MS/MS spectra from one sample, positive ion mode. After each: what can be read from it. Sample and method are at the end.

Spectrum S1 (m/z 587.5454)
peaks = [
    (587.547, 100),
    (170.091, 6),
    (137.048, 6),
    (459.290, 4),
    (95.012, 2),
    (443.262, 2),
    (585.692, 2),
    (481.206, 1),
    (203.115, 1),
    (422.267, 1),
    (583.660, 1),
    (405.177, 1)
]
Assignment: The ion is C36H72N2NaO2+. Another ion of the same compound would help confirm this. RT = 4.8 min

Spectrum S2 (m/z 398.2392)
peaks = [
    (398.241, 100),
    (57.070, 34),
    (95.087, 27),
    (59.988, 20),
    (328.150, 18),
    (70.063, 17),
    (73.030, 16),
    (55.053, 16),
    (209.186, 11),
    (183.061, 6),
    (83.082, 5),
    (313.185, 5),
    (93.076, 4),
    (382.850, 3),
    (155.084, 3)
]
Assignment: Likely formula C21H33N3O3 ([M+Na]+, ion C21H33N3NaO3+). Another ion of the same compound would help confirm this. Confidence 0.77. RT = 4.8 min.
Annotated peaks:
- 398.241 = C21H33N3NaO3+ (precursor)
- 95.087 = C7H11+
- 57.070 = C4H9+
- 55.053 = C4H7+

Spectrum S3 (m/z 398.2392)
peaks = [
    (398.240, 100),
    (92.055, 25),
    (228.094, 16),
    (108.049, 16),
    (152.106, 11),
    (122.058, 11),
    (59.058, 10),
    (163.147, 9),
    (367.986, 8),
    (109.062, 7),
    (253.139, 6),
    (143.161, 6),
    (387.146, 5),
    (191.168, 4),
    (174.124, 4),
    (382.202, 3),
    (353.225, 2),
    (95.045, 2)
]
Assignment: Tentative composition C21H33N3NaO3+. Another ion of the same compound would help confirm this. RT = 4.8 min

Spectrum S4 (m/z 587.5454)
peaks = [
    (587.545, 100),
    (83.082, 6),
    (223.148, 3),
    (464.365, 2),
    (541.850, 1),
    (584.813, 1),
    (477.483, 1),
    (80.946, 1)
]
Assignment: The ion is C36H72N2NaO2+. Another ion of the same compound would help confirm this. RT = 4.8 min

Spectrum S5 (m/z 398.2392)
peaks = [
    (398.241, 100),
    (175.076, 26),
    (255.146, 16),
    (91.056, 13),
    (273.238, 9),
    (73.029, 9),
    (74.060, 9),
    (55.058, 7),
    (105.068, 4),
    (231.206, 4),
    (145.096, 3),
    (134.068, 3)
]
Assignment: Tentative composition C21H33N3NaO3+. Another ion of the same compound would help confirm this. Confidence 0.71. RT = 4.8 min.
Annotated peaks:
- 398.241 = C21H33N3NaO3+ (precursor)
- 255.146 = C14H20N2NaO+
- 175.076 = C11H11O2+
- 145.096 = C6H13N2O2+
- 134.068 = C5H9N3Na+
- 74.060 = C3H8NO+
- 73.029 = C3H5O2+

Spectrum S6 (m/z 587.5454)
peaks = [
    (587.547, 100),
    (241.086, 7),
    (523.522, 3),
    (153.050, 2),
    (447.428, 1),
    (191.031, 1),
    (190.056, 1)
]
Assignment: The ion is C36H72N2NaO2+. Another ion of the same compound would help confirm this. RT = 4.8 min

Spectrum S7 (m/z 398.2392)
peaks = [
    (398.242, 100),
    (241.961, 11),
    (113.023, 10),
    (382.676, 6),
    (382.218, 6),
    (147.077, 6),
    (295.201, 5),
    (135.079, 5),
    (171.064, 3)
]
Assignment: Likely formula C21H33N3O3 ([M+Na]+, ion C21H33N3NaO3+). Another ion of the same compound would help confirm this. Confidence 0.70. RT = 4.8 min.
Annotated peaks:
- 398.242 = C21H33N3NaO3+ (precursor)
- 135.079 = C9H11O+
- 113.023 = C5H5O3+

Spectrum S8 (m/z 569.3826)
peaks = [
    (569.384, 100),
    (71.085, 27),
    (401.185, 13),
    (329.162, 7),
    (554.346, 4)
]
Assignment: Likely formula C30H58O6S ([M+Na]+, ion C30H58NaO6S+). Another ion of the same compound would help confirm this. Confidence 0.90. RT = 4.8 min.
Annotated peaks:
- 569.384 = C30H58NaO6S+ (precursor)
- 71.085 = C5H11+

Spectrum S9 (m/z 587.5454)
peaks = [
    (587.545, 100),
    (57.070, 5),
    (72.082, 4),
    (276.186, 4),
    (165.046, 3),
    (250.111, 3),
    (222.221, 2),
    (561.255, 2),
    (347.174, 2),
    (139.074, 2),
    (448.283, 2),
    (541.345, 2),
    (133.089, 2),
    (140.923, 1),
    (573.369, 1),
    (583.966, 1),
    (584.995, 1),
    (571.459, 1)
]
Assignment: The ion is C36H72N2NaO2+. Another ion of the same compound would help confirm this. RT = 4.8 min

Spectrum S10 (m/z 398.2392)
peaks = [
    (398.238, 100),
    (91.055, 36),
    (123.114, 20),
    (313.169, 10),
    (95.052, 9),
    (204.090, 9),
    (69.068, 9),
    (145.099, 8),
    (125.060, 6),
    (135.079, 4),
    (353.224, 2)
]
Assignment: Small ions: 91.055 C7H7+, 69.068 C5H9+. Commonly read as 91.055 (benzyl or tropylium), though other structures fit. RT = 4.8 min

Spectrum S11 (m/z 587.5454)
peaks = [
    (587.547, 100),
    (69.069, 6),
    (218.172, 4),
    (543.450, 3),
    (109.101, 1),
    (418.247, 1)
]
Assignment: The ion is C36H72N2NaO2+. Another ion of the same compound would help confirm this. RT = 4.9 min

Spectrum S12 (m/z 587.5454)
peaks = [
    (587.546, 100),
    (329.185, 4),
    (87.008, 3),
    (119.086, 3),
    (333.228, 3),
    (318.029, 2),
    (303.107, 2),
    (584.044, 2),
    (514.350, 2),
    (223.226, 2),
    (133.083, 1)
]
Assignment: The ion is C36H72N2NaO2+. Another ion of the same compound would help confirm this. RT = 4.9 min

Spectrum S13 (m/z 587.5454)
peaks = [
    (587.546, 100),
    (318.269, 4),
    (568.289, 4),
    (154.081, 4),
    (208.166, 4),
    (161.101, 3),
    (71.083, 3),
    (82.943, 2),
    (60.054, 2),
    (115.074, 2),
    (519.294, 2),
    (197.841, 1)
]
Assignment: The ion is C36H72N2NaO2+. Another ion of the same compound would help confirm this. RT = 4.9 min

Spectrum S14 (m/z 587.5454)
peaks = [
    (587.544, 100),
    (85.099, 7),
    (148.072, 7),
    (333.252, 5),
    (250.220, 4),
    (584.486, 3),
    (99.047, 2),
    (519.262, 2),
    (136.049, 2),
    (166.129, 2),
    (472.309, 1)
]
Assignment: The ion is C36H72N2NaO2+. Another ion of the same compound would help confirm this. RT = 4.9 min

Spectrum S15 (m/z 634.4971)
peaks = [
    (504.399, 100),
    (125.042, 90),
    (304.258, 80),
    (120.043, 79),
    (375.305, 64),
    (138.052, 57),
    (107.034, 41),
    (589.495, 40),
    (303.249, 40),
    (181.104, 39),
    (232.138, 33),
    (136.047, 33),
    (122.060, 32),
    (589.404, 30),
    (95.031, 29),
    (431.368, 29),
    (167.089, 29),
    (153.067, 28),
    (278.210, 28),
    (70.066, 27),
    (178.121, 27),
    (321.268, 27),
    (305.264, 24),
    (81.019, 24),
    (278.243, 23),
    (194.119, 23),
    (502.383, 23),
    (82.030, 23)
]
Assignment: Small ions: 82.030 C4H4NO+, 70.066 C4H8N+. Commonly read as 70.066 (proline immonium), though other structures fit. RT = 4.9 min

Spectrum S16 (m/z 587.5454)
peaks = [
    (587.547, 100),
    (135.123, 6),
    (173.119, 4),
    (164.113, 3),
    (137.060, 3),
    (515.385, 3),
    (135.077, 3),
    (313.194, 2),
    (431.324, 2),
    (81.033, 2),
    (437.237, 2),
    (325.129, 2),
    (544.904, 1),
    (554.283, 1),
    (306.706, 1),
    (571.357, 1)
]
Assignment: The ion is C36H72N2NaO2+. Another ion of the same compound would help confirm this. RT = 4.9 min

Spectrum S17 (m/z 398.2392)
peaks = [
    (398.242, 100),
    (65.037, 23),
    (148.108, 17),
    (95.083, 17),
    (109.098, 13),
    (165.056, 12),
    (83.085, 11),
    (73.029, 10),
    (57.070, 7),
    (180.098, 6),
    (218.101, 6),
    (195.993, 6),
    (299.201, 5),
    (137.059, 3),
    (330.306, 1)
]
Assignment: Small ions: 83.085 C6H11+, 73.029 C3H5O2+, 57.070 C4H9+. RT = 4.9 min

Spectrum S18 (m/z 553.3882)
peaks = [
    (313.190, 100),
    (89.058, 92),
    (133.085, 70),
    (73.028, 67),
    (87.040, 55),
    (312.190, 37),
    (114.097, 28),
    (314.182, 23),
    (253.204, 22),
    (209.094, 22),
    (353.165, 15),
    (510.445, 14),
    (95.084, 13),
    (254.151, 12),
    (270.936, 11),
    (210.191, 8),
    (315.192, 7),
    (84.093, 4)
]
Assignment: Tentative composition C30H58NaO5S+. This scan alone may not settle the call. RT = 4.9 min

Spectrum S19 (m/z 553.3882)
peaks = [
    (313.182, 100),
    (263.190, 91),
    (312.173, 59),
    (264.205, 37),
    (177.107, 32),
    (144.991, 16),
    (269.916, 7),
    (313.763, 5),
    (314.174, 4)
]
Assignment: Tentative composition C30H58NaO5S+. This scan alone may not settle the call. Confidence 0.69. RT = 4.9 min.
Chance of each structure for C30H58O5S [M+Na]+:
- 0.24 Didodecyl 3,3'-sulphinylbispropionate, CCCCCCCCCCCCOC(=O)CC[S+]([O-])CCC(=O)OCCCCCCCCCCCC
- 0.76 not listed

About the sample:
Species named by the depositors: Marine sponges, algae and tunicates
Study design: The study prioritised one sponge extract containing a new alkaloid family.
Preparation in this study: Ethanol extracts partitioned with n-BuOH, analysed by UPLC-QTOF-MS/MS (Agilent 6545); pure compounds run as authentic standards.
Material: marine sponge n-BuOH extract
Method: UPLC-QTOF MS/MS, Agilent 6545
Extract: n-BuOH partition of EtOH extract
Data set: Marine Specimens Lab
